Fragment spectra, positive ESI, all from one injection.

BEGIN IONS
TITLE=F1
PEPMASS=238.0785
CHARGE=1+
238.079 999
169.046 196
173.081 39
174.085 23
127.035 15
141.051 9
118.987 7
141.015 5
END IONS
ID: [M+H]+ of C11H9F2N3O; best candidate, uncertain: Fc1ccc(C2(Cn3cncn3)CO2)c(F)c1. Confidence 0.61. It comes off at 159 s.
Ranked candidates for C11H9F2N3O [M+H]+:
Fc1ccc(C2(Cn3cncn3)CO2)c(F)c1: 0.61
none of these: 0.39

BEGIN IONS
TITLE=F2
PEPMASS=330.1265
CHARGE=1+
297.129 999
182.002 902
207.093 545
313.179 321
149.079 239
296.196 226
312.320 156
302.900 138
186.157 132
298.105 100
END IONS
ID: Best ion formula, uncertain: C17H20N3O2S+. It comes off at 178 s.

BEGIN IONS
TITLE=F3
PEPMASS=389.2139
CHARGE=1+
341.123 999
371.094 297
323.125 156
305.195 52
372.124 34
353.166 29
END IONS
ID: Composition C23H33O3S+; not identified further. This scan alone may not settle the call. Much of the strong signal is not assigned to this ion. It comes off at 214 s.

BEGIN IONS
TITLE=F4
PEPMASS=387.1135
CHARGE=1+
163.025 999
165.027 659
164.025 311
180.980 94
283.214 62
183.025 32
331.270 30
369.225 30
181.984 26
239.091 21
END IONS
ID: Candidate ion formulas, none certain: C14H19N4O9+ 0.29. It comes off at 607 s.

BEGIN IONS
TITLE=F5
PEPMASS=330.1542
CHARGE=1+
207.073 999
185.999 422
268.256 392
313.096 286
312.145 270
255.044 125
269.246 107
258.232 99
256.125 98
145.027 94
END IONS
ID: Mass differences fit H2O to 312.145. It comes off at 630 s.

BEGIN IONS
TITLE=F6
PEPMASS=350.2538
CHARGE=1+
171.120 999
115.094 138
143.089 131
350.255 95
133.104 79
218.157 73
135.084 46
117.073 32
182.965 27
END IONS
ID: Candidate ion formulas, none certain: C18H40NOS2+ 0.09. It comes off at 751 s.

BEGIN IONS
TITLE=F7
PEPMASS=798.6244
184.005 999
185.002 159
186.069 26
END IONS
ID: Best ion formula, uncertain: C46H87NO7P+. The selected precursor is its M+2 isotope peak. It comes off at 1302 s.

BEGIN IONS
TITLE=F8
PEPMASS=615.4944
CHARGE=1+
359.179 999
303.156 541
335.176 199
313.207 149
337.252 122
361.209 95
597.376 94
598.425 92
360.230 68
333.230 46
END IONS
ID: Best ion formula, uncertain: C37H68NaO5+. Another ion of the same compound would help confirm this. It comes off at 1340 s.

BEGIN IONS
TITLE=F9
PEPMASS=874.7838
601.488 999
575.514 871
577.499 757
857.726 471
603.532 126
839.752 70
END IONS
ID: Best ion formula, uncertain: C55H104NO6+. Much of the strong signal is not assigned to this ion. It comes off at 1742 s.

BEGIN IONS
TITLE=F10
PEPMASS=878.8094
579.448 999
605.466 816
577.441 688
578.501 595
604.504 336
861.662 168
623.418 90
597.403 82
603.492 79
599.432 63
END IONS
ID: Best ion formula, uncertain: C55H106NO6+. The selected precursor is its M+2 isotope peak. It comes off at 1756 s.

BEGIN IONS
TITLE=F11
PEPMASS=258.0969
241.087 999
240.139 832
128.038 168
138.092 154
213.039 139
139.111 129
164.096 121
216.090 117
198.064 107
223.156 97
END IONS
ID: Mass differences fit C2H7N to 213.039. Low-mass fragments fit 138.092 C8H12NO+. It comes off at 1970 s.

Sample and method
Species: Homo sapiens
Acquired on: LTQ Velos ETD
Clinical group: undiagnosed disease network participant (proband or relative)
Method: LC-MS/MS lipidomics positive mode
Material: blood plasma
Dataset: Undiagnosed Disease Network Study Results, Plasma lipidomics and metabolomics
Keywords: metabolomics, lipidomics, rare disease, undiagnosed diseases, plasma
